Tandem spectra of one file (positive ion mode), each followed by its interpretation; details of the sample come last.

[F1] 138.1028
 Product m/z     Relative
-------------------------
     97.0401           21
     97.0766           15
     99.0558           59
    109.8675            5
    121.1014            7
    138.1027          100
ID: Likely formula C7H11N3 ([M+H]+, ion C7H12N3+). Observed at 8.2 min.

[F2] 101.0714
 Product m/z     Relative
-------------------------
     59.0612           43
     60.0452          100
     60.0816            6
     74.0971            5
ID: Fragment formulas: 60.0452 C2H6NO+, 59.0612 C2H7N2+. Best ion formula, uncertain: C4H9N2O+. Observed at 8.2 min.

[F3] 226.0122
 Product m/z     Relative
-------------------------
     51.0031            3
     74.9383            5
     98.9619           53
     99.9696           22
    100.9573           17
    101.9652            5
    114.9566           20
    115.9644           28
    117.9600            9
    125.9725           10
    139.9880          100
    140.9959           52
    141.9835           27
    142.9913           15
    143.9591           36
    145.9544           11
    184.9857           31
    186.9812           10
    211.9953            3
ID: Reads as inorganic or metal-containing ion. Observed at 8.3 min.

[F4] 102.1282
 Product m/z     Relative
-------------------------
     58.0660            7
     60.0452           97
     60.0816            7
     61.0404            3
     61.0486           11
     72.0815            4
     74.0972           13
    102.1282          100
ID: Ion formula C6H16N+; adduct and structure open. Observed at 7.6 min.

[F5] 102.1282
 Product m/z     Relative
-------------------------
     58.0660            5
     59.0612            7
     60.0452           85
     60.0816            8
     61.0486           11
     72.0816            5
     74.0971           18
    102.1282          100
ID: Assigned ions: 74.0971 C4H12N+, 72.0816 C4H10N+, 60.0816 C3H10N+, 58.0660 C3H8N+. Ion formula C6H16N+; adduct and structure open. Observed at 8.2 min.

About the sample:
MS platform: Q Exactive
Study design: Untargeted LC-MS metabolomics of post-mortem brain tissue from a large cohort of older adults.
This injection: run type: blank
Project: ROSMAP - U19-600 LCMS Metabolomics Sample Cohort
